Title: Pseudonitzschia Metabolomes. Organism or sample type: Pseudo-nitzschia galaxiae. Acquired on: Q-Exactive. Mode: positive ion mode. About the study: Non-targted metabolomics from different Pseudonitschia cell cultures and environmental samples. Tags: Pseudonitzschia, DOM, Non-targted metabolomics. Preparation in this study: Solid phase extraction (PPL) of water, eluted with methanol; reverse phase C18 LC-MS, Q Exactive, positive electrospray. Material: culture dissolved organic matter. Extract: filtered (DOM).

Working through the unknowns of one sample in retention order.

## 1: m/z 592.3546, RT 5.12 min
{87.0443 : 27 [C4H7O2+], 89.0599 : 100 [C4H9O2+], 117.0549 : 98 [C5H9O3+], 131.0709 : 5 [C6H11O3+], 133.0861 : 70 [C6H13O3+], 161.0809 : 17 [C7H13O4+], 177.1123 : 23 [C8H17O4+], 447.0434 : 5, 511.2393 : 5, 555.5385 : 5}
Annotation?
Likely COC(=O)COCCOCCOCCOCCOCCOCCOCCOCCOCCOCCOCCO (C25H50O14, [M+NH4]+). Likely class: Carboxylic acids and derivatives. Confidence 0.74.
Ranked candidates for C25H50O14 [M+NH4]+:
  COC(=O)COCCOCCOCCOCCOCCOCCOCCOCCOCCOCCOCCO (74%)
  something else (26%)

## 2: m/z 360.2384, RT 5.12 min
{107.0858 : 60 [C8H11+], 123.0806 : 100 [C8H11O+], 135.0807 : 33 [C9H11O+], 147.1172 : 31 [C11H15+], 149.0963 : 38 [C10H13O+], 165.1274 : 47 [C11H17O+], 169.0861 : 70 [C9H13O3+], 189.1285 : 34 [C13H17O+], 207.1384 : 99, 219.1386 : 51}
Annotation?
Ion formula probably C18H34NO6+. A better scan would help confirm this. Confidence 0.85.

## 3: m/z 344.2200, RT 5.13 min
{162.1280 : 5 [C11H16N+], 176.1439 : 3 [C12H18N+], 177.1515 : 14 [C12H19N+•], 202.1592 : 13 [C14H20N+], 229.1824 : 2, 256.2063 : 2 [C18H26N+ loss of C3H4O3], 282.2220 : 3 [C20H28N+ loss of CH2O3], 300.2320 : 37 [C20H30NO+ loss of CO2], 326.2014 : 2, 344.2227 : 100 [precursor]}
Identity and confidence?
C21H30NO3+; most likely C21H29NO3 as [M+H]+. No structure assigned. Likely class: Pyridines and derivatives. Confidence 0.71.
Ranked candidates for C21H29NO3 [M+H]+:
  CCc1cc(CCC2(C3CCCC3)CC(=O)CC(=O)O2)cc(CC)n1 (30%)
  something else (70%)

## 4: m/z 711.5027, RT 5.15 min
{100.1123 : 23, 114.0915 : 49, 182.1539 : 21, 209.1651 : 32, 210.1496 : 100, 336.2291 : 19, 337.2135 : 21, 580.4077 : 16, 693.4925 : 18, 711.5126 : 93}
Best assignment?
Losses from the precursor: H2O to 693.4925. Small ions: 114.0915 C6H12NO+, 100.1123 C6H14N+.

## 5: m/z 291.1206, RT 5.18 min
{124.0760 : 7, 135.0809 : 7 [C9H11O+], 171.1169 : 6 [C13H15+], 185.0964 : 6 [C13H13O+], 187.1124 : 7 [C13H15O+], 203.1072 : 8 [C13H15O2+ loss of CH5NaO3], 245.1268 : 12, 273.1189 : 9, 273.1497 : 7, 291.1215 : 100 [precursor]}
Identity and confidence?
Ion formula probably C14H20NaO5+. Confidence 0.60.

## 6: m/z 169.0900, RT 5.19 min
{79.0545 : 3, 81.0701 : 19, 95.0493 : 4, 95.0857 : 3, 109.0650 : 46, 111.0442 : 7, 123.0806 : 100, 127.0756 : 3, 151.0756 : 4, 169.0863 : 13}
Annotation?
No annotation.

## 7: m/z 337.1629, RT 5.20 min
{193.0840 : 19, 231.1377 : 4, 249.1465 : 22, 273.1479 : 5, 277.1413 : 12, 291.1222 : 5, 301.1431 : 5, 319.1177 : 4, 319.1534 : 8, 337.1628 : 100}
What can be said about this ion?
Losses from the precursor: H2O to 319.1534, 2 H2O to 301.1431, C2H4O2 to 277.1413, CH2O2 + H2O to 273.1479.

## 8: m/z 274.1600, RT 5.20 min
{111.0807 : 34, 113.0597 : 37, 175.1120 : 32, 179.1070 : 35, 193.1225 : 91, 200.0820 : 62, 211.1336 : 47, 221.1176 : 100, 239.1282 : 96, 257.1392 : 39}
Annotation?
Small ions: 113.0597 C6H9O2+, 111.0807 C7H11O+.

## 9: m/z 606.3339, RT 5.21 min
{87.0443 : 8 [C4H7O2+], 89.0599 : 9 [C4H9O2+], 103.0391 : 58 [C4H7O3+], 103.0754 : 5 [C5H11O2+], 117.0548 : 100 [C5H9O3+], 131.0704 : 3, 133.0861 : 6 [C6H13O3+], 147.0654 : 6 [C6H11O4+], 161.0811 : 12 [C7H13O4+], 606.3332 : 3 [precursor]}
Annotation?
Likely COC(=O)COCCOCCOCCOCCOCCOCCOCCOCCOCCOCCOCC(=O)O (C25H48O15, [M+NH4]+). Likely class: Carboxylic acids and derivatives. Confidence 0.71.
Ranked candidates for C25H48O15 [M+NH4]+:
  COC(=O)COCCOCCOCCOCCOCCOCCOCCOCCOCCOCCOCC(=O)O (71%)
  something else (29%)

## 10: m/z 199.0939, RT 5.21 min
{93.0701 : 23 [C7H9+], 111.0806 : 19 [C7H11O+ loss of CH5NaO3], 121.0650 : 48 [C8H9O+ loss of H7NaO3], 123.0806 : 30 [C8H11O+ loss of H5NaO3], 125.0027 : 52, 139.0756 : 100 [C8H11O2+ loss of H5NaO2], 158.0032 : 21, 167.0706 : 52, 185.0812 : 39, 199.0945 : 88 [precursor]}
Identity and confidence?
C8H16NaO4+; most likely C8H16O4 as [M+Na]+. No structure assigned. Another ion of the same compound would help confirm this. Confidence 0.87.

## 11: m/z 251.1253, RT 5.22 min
{95.0493 : 9 [C6H7O+], 111.0054 : 4 [C3H4NaO3+], 152.0622 : 2, 153.0702 : 7, 163.1097 : 20 [C9H16NaO+ loss of C3H4O3], 189.1259 : 6 [C11H18NaO+ loss of CH2O3], 205.1208 : 12 [C11H18NaO2+ loss of CH2O2], 233.0368 : 5, 233.1156 : 11 [C12H18NaO3+ loss of H2O], 251.1264 : 100 [precursor]}
What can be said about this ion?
C12H20NaO4+; most likely C12H20O4 as [M+Na]+. No structure assigned. Confidence 0.78.

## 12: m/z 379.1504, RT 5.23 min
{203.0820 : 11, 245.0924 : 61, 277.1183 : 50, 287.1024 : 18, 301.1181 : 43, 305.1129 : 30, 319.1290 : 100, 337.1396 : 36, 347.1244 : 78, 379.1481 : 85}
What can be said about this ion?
Losses from the precursor: CH4O to 347.1244, C2H2O to 337.1396, C2H4O2 to 319.1290. Ranked ion formulas (unconfirmed): C18H23N2O7+ 0.67. The first would be C18H22N2O7 as [M+H]+. If C18H23N2O7+: main product ions: 347.1244 C17H19N2O6+, 337.1396 C16H21N2O6+, 319.1290 C16H19N2O5+, 305.1129 C15H17N2O5+, 301.1181 C16H17N2O4+, 287.1024 C15H15N2O4+, 277.1183 C14H17N2O4+, 245.0924 C13H13N2O3+, 203.0820 C11H11N2O2+.

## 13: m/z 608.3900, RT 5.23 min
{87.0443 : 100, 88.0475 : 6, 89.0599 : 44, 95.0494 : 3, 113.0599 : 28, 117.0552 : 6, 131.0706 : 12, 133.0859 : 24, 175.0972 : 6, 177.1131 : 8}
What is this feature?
Small ions: 133.0859 C6H13O3+, 131.0706 C6H11O3+, 117.0552 C5H9O3+, 113.0599 C6H9O2+, 89.0599 C4H9O2+, 87.0443 C4H7O2+. Commonly read as 133.0859 (polyethylene glycol unit), 89.0599 (polyethylene glycol unit), though other structures fit. Ranked ion formulas (unconfirmed): C32H54N3O8+ 0.29; C30H59NO9P+ 0.10.

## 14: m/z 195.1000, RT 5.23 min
{93.0701 : 18 [C7H9+], 107.0857 : 28 [C8H11+ loss of CH5NaO3], 111.0443 : 13 [C6H7O2+ loss of C3H9NaO], 121.1014 : 26 [C9H13+ loss of H3NaO3], 135.0806 : 30 [C9H11O+ loss of H5NaO2], 137.0965 : 18 [C9H13O+ loss of H3NaO2], 149.0966 : 43, 172.0568 : 17, 177.0909 : 26, 195.1004 : 100 [precursor]}
What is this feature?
Ion formula probably C9H16NaO3+. Confidence 0.59.

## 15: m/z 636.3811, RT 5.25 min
{87.0440 : 18 [C4H7O2+], 89.0599 : 73 [C4H9O2+], 117.0548 : 100 [C5H9O3+], 133.0860 : 54 [C6H13O3+], 161.0813 : 11 [C7H13O4+], 177.1131 : 10 [C8H17O4+], 213.7869 : 3, 243.0877 : 3, 539.5580 : 3, 626.7276 : 3}
What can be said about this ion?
Likely COC(=O)COCCOCCOCCOCCOCCOCCOCCOCCOCCOCCOCCOCCO (C27H54O15, [M+NH4]+). Likely class: Carboxylic acids and derivatives. Confidence 0.73.
Ranked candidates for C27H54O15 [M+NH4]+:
  COC(=O)COCCOCCOCCOCCOCCOCCOCCOCCOCCOCCOCCOCCO (73%)
  O=C(O)CCOCCOCCOCCOCCOCCOCCOCCOCCOCCOCCOCCOCCO (6%)
  something else (21%)

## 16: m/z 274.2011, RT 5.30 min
{111.0442 : 31 [C6H7O2+], 113.0597 : 33 [C6H9O2+], 175.1118 : 49 [C12H15O+ loss of C2H13NO3], 181.0865 : 39, 193.1225 : 77 [C12H17O2+ loss of C2H11NO2], 211.1331 : 53 [C12H19O3+ loss of C2H9NO], 221.1174 : 80, 239.1279 : 100, 251.0885 : 35, 257.1389 : 43}
What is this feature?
Ion formula probably C14H28NO4+. Confidence 0.88.

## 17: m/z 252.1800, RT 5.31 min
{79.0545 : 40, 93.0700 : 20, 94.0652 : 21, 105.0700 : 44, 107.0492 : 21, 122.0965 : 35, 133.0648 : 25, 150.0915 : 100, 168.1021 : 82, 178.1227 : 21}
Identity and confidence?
Ranked ion formulas (unconfirmed): C11H26NO5+ 0.54. If C11H26NO5+: main product ions: 168.1021 C9H14NO2+, 150.0915 C9H12NO+, 133.0648 C9H9O+, 107.0492 C7H7O+, 105.0700 C8H9+, 93.0700 C7H9+, 79.0545 C6H7+.

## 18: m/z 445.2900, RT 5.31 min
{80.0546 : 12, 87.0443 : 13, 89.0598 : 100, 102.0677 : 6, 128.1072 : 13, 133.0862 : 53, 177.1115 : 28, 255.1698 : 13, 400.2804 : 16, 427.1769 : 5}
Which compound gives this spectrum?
Small ions: 133.0862 C6H13O3+, 128.1072 C7H14NO+, 89.0598 C4H9O2+, 87.0443 C4H7O2+. Commonly read as 133.0862 (polyethylene glycol unit), 89.0598 (polyethylene glycol unit), though other structures fit.

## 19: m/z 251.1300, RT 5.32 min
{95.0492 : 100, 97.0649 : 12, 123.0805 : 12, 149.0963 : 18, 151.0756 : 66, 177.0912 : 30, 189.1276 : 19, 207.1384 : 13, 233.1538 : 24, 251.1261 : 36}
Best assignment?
No annotation.

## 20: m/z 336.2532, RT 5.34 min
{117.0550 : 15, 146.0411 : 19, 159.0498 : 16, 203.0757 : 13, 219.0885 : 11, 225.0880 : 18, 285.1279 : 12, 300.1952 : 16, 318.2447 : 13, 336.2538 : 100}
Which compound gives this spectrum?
Composition C20H34NO3+; not identified further.

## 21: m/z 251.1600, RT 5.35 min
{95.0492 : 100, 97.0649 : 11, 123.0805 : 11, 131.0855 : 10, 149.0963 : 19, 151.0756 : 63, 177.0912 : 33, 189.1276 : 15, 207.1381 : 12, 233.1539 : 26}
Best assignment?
Small ions: 97.0649 C6H9O+.

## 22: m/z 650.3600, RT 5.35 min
{87.0442 : 21 [C4H7O2+], 89.0598 : 12 [C4H9O2+], 103.0391 : 57 [C4H7O3+], 103.0754 : 4 [C5H11O2+], 117.0547 : 100 [C5H9O3+], 131.0704 : 4 [C6H11O3+], 133.0861 : 10 [C6H13O3+], 147.0654 : 6 [C6H11O4+], 161.0811 : 12 [C7H13O4+], 650.3613 : 3 [precursor]}
Annotation?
Likely COC(=O)COCCOCCOCCOCCOCCOCCOCCOCCOCCOCCOCCOCC(=O)O (C27H52O16, [M+NH4]+). Likely class: Carboxylic acids and derivatives. Confidence 0.71.
Ranked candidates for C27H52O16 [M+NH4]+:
  COC(=O)COCCOCCOCCOCCOCCOCCOCCOCCOCCOCCOCCOCC(=O)O (71%)
  something else (29%)

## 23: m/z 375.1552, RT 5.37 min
{135.0807 : 7 [C9H11O+], 152.0708 : 40 [C8H10NO2+], 194.0814 : 100 [C10H12NO3+], 273.1230 : 4 [C15H17N2O3+], 326.7070 : 3, 343.2333 : 4, 347.1591 : 3, 352.2389 : 13, 356.7169 : 4, 375.1542 : 11 [precursor]}
What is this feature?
C19H23N2O6+; most likely C19H22N2O6 as [M+H]+. No structure assigned. Confidence 0.78.
Ranked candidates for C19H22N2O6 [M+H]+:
  Cc1c(C=O)[nH]c(Cc2[nH]c(C=O)c(C)c2CCC(=O)O)c1CCC(=O)O (46%)
  Cc1c(Cc2[nH]c(C=O)c(CCC(=O)O)c2C)[nH]c(C=O)c1CCC(=O)O (in silico) (3%)
  something else (51%)

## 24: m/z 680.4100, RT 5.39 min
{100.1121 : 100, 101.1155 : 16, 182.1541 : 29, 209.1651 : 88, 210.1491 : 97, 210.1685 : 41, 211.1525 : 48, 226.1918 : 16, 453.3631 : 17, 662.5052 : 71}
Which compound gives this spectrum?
Ion formula probably C29H62NO16+. A better scan would help confirm this.

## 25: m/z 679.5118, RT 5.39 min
{100.1121 : 24 [C6H14N+], 182.1541 : 10 [C11H20NO+], 209.1651 : 27 [C12H21N2O+], 210.1491 : 30 [C12H20NO2+], 226.1918 : 5 [C12H24N3O+], 326.2802 : 6 [C18H36N3O2+], 336.2282 : 7 [C18H30N3O3+], 452.3600 : 5 [C24H46N5O3+], 661.5019 : 16 [C36H65N6O5+ loss of H2O], 679.5126 : 100 [precursor]}
Which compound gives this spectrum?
Tentatively O=C1CCCCC(=O)NCCCCCCNC(=O)CCCCC(=O)NCCCCCCNC(=O)CCCCC(=O)NCCCCCCN1 or a related isomer (C36H66N6O6, [M+H]+). Likely class: Lactams. Confidence 0.51.
Ranked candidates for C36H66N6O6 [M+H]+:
  O=C1CCCCC(=O)NCCCCCCNC(=O)CCCCC(=O)NCCCCCCNC(=O)CCCCC(=O)NCCCCCCN1 (35%)
  something else (65%)

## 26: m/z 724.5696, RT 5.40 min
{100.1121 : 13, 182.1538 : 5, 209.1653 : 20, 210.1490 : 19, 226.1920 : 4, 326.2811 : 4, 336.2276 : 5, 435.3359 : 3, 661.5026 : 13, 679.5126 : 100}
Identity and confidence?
Losses from the precursor: C2H7N to 679.5126. Small ions: 100.1121 C6H14N+.

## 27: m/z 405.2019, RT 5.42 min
{120.0807 : 3, 166.0865 : 2, 210.1131 : 6 [C11H16NO3+], 241.1344 : 6 [C15H17N2O+], 299.1382 : 12 [C17H19N2O3+], 313.1530 : 5, 314.1618 : 6, 329.1862 : 31 [C19H25N2O3+ loss of C2H4O3], 355.1648 : 4, 373.1764 : 100 [C20H25N2O5+ loss of CH4O]}
Best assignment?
C21H29N2O6+; most likely C21H28N2O6 as [M+H]+. No structure assigned. Confidence 0.80.

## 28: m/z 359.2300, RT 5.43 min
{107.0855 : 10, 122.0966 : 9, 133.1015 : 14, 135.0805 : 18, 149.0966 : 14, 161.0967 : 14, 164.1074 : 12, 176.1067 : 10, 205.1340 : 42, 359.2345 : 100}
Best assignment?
Small ions: 164.1074 C10H14NO+, 149.0966 C10H13O+, 135.0805 C9H11O+, 133.1015 C10H13+, 122.0966 C8H12N+, 107.0855 C8H11+.

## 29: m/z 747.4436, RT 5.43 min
{107.0856 : 40 [C8H11+], 109.1014 : 14 [C8H13+], 110.0964 : 69 [C7H12N+], 112.0760 : 13 [C6H10NO+], 135.0804 : 80 [C9H11O+], 157.1013 : 12 [C12H13+], 675.4019 : 63 [C40H55N2O7+ loss of H8O4], 693.4153 : 82, 711.4226 : 100 [C40H59N2O9+ loss of 2 H2O], 729.4341 : 76 [C40H61N2O10+ loss of H2O]}
What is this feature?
C40H63N2O11+; most likely C40H62N2O11 as [M+H]+. No structure assigned. Confidence 0.75.

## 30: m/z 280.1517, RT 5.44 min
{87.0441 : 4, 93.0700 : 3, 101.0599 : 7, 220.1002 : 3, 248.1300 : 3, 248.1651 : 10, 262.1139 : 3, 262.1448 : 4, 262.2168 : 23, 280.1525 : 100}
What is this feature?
Small ions: 101.0599 C5H9O2+, 93.0700 C7H9+, 87.0441 C4H7O2+.

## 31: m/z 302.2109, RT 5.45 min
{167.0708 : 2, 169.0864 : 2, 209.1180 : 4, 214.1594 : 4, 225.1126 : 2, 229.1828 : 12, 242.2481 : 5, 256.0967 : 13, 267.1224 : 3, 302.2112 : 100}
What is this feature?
Not annotated.

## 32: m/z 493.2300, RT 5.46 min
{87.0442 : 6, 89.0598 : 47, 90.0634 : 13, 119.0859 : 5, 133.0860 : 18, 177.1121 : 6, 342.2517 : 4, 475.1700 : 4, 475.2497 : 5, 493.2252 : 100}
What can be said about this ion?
Small ions: 133.0860 C6H13O3+, 119.0859 C9H11+, 89.0598 C4H9O2+, 87.0442 C4H7O2+. Commonly read as 133.0860 (polyethylene glycol unit), 89.0598 (polyethylene glycol unit), though other structures fit.

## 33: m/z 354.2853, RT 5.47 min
{80.0546 : 11, 87.0443 : 16 [C4H7O2+], 89.0598 : 66 [C4H9O2+], 117.0547 : 90 [C5H9O3+], 117.0910 : 100 [C6H13O2+], 133.0862 : 34 [C6H13O3+], 175.1332 : 34 [C9H19O3+], 309.2272 : 54 [C15H33O6+ loss of C2H7N], 319.1540 : 12, 336.1478 : 12}
What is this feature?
Ion formula probably C17H40NO6+. Confidence 0.59.

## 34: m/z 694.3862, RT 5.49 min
{87.0442 : 100 [C4H7O2+], 89.0598 : 36 [C4H9O2+], 103.0391 : 42 [C4H7O3+], 117.0548 : 75 [C5H9O3+], 131.0702 : 6 [C6H11O3+], 133.0862 : 24 [C6H13O3+], 147.0653 : 4 [C6H11O4+], 161.0809 : 9 [C7H13O4+], 177.1124 : 4 [C8H17O4+], 219.1233 : 4}
Identity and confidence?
Tentatively COC(=O)COCCOCCOCCOCCOCCOCCOCCOCCOCCOCCOCCOCCOCC(=O)O (C29H56O17, [M+NH4]+). Likely class: Carboxylic acids and derivatives. Confidence 0.62.
Ranked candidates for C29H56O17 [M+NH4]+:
  COC(=O)COCCOCCOCCOCCOCCOCCOCCOCCOCCOCCOCCOCCOCC(=O)O (62%)
  something else (38%)
